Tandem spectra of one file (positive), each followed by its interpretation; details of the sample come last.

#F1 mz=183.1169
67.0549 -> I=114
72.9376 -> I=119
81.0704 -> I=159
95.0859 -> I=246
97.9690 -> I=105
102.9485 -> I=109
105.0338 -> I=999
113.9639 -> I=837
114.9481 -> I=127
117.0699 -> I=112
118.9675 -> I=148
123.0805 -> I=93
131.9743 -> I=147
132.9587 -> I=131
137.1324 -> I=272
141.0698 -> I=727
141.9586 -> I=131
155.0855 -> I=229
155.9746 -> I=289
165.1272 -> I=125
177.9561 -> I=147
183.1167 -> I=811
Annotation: Fragments with one fitting formula: 155.0855 C12H11+, 141.0698 C11H9+, 117.0699 C9H9+, 81.0704 C6H9+, 67.0549 C5H7+. Eluted at 277 s.

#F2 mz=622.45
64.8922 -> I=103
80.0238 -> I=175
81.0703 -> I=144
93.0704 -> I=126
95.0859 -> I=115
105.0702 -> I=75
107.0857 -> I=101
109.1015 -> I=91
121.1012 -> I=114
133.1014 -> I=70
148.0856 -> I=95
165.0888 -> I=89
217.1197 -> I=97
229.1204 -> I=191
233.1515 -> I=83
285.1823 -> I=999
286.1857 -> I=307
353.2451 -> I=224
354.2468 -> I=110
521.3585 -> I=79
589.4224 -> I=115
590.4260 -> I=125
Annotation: Fragments with one fitting formula: 133.1014 C10H13+, 109.1015 C8H13+, 107.0857 C8H11+, 105.0702 C8H9+, 95.0859 C7H11+, 93.0704 C7H9+, 81.0703 C6H9+. Eluted at 485 s.

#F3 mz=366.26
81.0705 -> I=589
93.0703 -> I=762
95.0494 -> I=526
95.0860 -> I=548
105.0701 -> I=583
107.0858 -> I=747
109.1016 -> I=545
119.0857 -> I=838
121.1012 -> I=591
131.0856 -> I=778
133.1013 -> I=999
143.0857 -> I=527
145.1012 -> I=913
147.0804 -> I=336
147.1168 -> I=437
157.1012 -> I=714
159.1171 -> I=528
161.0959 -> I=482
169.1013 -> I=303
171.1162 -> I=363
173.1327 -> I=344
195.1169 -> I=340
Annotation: Fragments with one fitting formula: 161.0959 C11H13O+, 159.1171 C12H15+, 157.1012 C12H13+, 147.1168 C11H15+, 147.0804 C10H11O+, 145.1012 C11H13+, 143.0857 C11H11+, 133.1013 C10H13+, 131.0856 C10H11+, 119.0857 C9H11+, 109.1016 C8H13+, 107.0858 C8H11+, 105.0701 C8H9+, 95.0860 C7H11+, 95.0494 C6H7O+, 93.0703 C7H9+, 81.0705 C6H9+. Eluted at 383 s.

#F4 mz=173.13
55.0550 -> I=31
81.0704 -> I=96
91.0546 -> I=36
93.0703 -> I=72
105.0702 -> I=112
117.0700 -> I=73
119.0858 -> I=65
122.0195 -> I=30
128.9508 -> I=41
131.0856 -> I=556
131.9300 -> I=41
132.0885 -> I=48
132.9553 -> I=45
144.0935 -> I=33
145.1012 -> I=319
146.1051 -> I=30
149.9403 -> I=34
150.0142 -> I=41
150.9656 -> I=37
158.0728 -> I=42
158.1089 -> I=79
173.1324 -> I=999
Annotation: Fragments with one fitting formula: 93.0703 C7H9+, 81.0704 C6H9+. Eluted at 333 s.

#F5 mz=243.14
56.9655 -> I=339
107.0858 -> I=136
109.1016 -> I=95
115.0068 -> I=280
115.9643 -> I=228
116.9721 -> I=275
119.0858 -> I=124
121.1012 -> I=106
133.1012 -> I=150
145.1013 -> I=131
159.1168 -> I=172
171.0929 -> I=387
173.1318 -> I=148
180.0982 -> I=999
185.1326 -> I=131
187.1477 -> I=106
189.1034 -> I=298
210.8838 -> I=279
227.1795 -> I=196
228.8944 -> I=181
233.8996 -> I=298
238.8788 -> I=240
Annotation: Fragments with one fitting formula: 145.1013 C11H13+, 133.1012 C10H13+, 119.0858 C9H11+, 109.1016 C8H13+, 107.0858 C8H11+. Eluted at 327 s.

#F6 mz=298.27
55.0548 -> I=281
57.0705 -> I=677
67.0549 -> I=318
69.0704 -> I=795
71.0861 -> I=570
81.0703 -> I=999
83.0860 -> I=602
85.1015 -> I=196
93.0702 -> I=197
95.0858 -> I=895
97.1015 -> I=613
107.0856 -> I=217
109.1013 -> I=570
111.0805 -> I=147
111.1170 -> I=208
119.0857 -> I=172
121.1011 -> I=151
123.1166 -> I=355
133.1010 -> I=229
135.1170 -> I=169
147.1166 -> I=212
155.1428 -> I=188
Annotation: Fragments with one fitting formula: 97.1015 C7H13+, 95.0858 C7H11+, 93.0702 C7H9+, 85.1015 C6H13+, 83.0860 C6H11+, 81.0703 C6H9+, 71.0861 C5H11+, 69.0704 C5H9+, 55.0548 C4H7+. Eluted at 368 s.

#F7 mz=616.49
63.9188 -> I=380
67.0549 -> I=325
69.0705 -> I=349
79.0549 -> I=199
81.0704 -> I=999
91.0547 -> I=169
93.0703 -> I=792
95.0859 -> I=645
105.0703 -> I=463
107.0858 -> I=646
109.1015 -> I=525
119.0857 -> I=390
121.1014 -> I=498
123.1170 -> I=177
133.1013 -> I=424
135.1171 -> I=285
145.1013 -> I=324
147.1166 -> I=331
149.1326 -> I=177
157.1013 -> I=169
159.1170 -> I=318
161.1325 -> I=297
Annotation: Fragments with one fitting formula: 161.1325 C12H17+, 159.1170 C12H15+, 157.1013 C12H13+, 149.1326 C11H17+, 147.1166 C11H15+, 145.1013 C11H13+, 135.1171 C10H15+, 133.1013 C10H13+, 123.1170 C9H15+, 119.0857 C9H11+, 109.1015 C8H13+, 107.0858 C8H11+, 105.0703 C8H9+, 95.0859 C7H11+, 93.0703 C7H9+, 91.0547 C7H7+, 81.0704 C6H9+, 79.0549 C6H7+. Eluted at 490 s.

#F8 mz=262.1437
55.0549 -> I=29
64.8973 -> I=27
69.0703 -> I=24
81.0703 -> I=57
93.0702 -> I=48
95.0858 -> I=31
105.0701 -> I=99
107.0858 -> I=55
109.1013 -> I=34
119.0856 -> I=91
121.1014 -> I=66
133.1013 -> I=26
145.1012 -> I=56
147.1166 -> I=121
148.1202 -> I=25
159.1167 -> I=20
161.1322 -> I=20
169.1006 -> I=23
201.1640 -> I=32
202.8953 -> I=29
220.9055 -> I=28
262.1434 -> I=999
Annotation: Fragments with one fitting formula: 159.1167 C12H15+, 147.1166 C11H15+, 145.1012 C11H13+, 133.1013 C10H13+, 119.0856 C9H11+, 109.1013 C8H13+, 107.0858 C8H11+, 105.0701 C8H9+, 95.0858 C7H11+, 93.0702 C7H9+, 81.0703 C6H9+, 69.0703 C5H9+. Eluted at 263 s.

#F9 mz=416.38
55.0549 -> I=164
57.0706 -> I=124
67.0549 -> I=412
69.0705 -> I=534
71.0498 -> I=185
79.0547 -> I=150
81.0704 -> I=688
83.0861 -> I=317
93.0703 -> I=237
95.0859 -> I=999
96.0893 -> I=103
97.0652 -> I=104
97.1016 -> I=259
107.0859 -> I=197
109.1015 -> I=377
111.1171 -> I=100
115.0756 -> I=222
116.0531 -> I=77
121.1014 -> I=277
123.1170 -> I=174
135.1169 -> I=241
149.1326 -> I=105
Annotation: Fragments with one fitting formula: 149.1326 C11H17+, 135.1169 C10H15+, 123.1170 C9H15+, 115.0756 C6H11O2+, 111.1171 C8H15+, 109.1015 C8H13+, 107.0859 C8H11+, 97.1016 C7H13+, 97.0652 C6H9O+, 95.0859 C7H11+, 93.0703 C7H9+, 83.0861 C6H11+, 81.0704 C6H9+, 79.0547 C6H7+, 71.0498 C4H7O+, 69.0705 C5H9+. Eluted at 454 s.

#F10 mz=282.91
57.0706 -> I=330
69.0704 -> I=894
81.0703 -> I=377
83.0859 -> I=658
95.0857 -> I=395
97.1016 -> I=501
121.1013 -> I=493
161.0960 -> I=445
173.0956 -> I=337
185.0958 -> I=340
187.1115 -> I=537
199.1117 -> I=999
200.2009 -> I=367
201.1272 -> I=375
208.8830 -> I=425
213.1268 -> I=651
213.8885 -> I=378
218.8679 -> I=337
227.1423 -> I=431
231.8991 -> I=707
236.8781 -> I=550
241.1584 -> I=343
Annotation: Fragments with one fitting formula: 81.0703 C6H9+, 69.0704 C5H9+. Eluted at 310 s.

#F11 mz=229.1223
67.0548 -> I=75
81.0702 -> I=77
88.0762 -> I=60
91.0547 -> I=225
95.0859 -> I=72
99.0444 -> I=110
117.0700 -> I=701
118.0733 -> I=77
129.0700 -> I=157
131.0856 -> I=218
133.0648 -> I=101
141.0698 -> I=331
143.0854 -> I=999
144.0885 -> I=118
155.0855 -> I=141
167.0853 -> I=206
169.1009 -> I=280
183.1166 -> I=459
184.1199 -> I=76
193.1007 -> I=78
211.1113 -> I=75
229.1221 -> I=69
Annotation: Fragments with one fitting formula: 155.0855 C12H11+, 143.0854 C11H11+, 141.0698 C11H9+, 131.0856 C10H11+, 129.0700 C10H9+, 117.0700 C9H9+, 99.0444 C5H7O2+, 95.0859 C7H11+, 91.0547 C7H7+, 81.0702 C6H9+, 67.0548 C5H7+. Eluted at 277 s.

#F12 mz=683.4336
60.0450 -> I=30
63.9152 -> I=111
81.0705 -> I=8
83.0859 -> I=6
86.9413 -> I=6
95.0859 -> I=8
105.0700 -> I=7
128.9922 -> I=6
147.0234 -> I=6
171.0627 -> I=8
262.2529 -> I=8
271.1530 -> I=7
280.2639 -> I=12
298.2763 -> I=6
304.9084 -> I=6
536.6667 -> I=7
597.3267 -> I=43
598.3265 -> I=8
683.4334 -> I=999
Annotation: Fragments with one fitting formula: 105.0700 C8H9+, 95.0859 C7H11+, 81.0705 C6H9+. Eluted at 386 s.

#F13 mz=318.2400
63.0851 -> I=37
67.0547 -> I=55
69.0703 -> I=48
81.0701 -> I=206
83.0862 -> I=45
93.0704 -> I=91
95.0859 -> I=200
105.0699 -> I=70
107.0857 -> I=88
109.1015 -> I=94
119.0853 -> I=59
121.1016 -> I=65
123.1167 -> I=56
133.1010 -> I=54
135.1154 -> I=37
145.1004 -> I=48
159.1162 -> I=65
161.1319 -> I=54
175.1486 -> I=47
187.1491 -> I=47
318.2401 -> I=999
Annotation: Fragments with one fitting formula: 123.1167 C9H15+, 109.1015 C8H13+, 107.0857 C8H11+, 105.0699 C8H9+, 95.0859 C7H11+, 93.0704 C7H9+, 81.0701 C6H9+, 69.0703 C5H9+, 67.0547 C5H7+. Eluted at 372 s.

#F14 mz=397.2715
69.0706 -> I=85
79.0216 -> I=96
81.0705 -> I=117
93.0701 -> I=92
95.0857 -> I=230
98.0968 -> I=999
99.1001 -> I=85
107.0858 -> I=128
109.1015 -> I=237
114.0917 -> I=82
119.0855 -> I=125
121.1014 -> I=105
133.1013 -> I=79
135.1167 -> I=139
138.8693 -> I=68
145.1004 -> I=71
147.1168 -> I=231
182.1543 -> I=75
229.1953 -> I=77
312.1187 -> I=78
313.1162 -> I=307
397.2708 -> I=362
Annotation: Fragments with one fitting formula: 147.1168 C11H15+, 135.1167 C10H15+, 133.1013 C10H13+, 119.0855 C9H11+, 114.0917 C6H12NO+, 109.1015 C8H13+, 107.0858 C8H11+, 98.0968 C6H12N+, 95.0857 C7H11+, 93.0701 C7H9+, 81.0705 C6H9+. Eluted at 323 s.

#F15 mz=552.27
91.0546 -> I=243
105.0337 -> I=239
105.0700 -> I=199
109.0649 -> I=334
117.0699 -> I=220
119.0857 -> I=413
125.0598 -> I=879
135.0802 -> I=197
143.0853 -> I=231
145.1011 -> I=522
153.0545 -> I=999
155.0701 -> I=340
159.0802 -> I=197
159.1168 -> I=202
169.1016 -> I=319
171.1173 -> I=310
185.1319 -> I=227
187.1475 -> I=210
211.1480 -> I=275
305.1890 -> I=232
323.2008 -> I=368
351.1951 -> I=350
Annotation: Fragments with one fitting formula: 171.1173 C13H15+, 169.1016 C13H13+, 159.1168 C12H15+, 159.0802 C11H11O+, 155.0701 C8H11O3+, 153.0545 C8H9O3+, 145.1011 C11H13+, 135.0802 C9H11O+, 125.0598 C7H9O2+, 119.0857 C9H11+, 117.0699 C9H9+, 109.0649 C7H9O+, 105.0700 C8H9+, 91.0546 C7H7+. Eluted at 298 s.

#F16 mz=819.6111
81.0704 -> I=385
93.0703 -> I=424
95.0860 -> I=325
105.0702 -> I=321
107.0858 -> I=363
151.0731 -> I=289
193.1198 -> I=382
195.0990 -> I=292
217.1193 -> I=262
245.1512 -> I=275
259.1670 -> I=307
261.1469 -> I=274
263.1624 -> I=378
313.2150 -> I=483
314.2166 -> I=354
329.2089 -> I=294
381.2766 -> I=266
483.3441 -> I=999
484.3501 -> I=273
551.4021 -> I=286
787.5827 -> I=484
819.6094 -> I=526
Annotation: Fragments with one fitting formula: 107.0858 C8H11+, 105.0702 C8H9+, 95.0860 C7H11+, 93.0703 C7H9+, 81.0704 C6H9+. Eluted at 497 s.

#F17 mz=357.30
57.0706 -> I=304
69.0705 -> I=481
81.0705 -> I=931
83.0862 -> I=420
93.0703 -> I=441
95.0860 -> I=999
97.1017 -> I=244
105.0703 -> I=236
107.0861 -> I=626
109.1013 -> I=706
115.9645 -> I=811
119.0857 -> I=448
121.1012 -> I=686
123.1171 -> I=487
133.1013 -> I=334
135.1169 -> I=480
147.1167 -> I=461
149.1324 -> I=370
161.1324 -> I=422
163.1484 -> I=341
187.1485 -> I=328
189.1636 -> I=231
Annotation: Fragments with one fitting formula: 149.1324 C11H17+, 147.1167 C11H15+, 135.1169 C10H15+, 133.1013 C10H13+, 123.1171 C9H15+, 119.0857 C9H11+, 109.1013 C8H13+, 107.0861 C8H11+, 105.0703 C8H9+, 97.1017 C7H13+, 95.0860 C7H11+, 93.0703 C7H9+, 81.0705 C6H9+, 69.0705 C5H9+. Eluted at 421 s.

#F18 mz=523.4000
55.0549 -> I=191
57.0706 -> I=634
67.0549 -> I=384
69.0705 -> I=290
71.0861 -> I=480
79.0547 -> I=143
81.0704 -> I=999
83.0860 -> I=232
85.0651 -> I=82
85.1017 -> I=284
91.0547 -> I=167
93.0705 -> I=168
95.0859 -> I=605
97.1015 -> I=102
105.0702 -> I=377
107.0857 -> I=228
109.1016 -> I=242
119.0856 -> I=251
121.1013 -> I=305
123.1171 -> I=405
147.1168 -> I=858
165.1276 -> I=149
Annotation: Fragments with one fitting formula: 165.1276 C11H17O+, 147.1168 C11H15+, 123.1171 C9H15+, 119.0856 C9H11+, 109.1016 C8H13+, 107.0857 C8H11+, 105.0702 C8H9+, 97.1015 C7H13+, 95.0859 C7H11+, 93.0705 C7H9+, 91.0547 C7H7+, 85.1017 C6H13+, 85.0651 C5H9O+, 83.0860 C6H11+, 81.0704 C6H9+, 79.0547 C6H7+, 71.0861 C5H11+. Eluted at 425 s.

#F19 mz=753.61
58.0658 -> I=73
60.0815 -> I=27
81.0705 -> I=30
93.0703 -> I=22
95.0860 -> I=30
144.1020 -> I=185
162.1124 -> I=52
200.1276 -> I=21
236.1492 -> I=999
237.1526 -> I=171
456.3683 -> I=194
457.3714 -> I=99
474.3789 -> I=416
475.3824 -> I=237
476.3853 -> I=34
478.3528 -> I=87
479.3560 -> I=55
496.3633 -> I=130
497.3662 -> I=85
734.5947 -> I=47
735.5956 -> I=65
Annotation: Fragments with one fitting formula: 162.1124 C7H16NO3+, 144.1020 C7H14NO2+. Eluted at 493 s.

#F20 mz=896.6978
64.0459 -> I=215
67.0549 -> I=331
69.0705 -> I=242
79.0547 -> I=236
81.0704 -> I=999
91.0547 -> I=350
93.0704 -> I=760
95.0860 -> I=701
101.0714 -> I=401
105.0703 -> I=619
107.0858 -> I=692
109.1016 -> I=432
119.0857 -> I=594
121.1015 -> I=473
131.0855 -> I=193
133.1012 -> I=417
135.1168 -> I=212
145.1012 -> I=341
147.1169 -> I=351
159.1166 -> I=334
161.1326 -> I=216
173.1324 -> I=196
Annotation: Fragments with one fitting formula: 173.1324 C13H17+, 161.1326 C12H17+, 159.1166 C12H15+, 147.1169 C11H15+, 145.1012 C11H13+, 135.1168 C10H15+, 133.1012 C10H13+, 131.0855 C10H11+, 119.0857 C9H11+, 109.1016 C8H13+, 107.0858 C8H11+, 105.0703 C8H9+, 101.0714 C4H9N2O+, 95.0860 C7H11+, 93.0704 C7H9+, 91.0547 C7H7+, 81.0704 C6H9+, 79.0547 C6H7+, 69.0705 C5H9+. Eluted at 496 s.

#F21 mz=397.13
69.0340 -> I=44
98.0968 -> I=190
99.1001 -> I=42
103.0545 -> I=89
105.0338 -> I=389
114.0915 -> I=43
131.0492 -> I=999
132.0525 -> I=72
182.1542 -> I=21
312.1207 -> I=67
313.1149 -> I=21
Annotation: Fragments with one fitting formula: 103.0545 C8H7+, 98.0968 C6H12N+. Eluted at 257 s.

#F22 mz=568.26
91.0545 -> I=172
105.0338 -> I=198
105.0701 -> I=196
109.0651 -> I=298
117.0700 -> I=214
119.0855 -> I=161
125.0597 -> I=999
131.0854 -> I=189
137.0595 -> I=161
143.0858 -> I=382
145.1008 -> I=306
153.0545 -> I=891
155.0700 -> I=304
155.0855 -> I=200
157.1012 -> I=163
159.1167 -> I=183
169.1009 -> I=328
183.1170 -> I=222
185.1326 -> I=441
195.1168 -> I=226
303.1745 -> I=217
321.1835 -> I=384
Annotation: Ion formula probably C32H39O9+. What was isolated is the M+1 isotope of that ion. Eluted at 240 s.

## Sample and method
Species: Euphorbiaceae
MS platform: Q-Exactive Plus
Preparation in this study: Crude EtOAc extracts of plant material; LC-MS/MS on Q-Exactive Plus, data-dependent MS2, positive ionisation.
Extract: ethyl acetate
Setting: New Caledonia
Method: Q-Exactive Plus, ddMS2, positive mode
Material: plant crude extract
Project: New Caledonian Euphorbiaceae part2
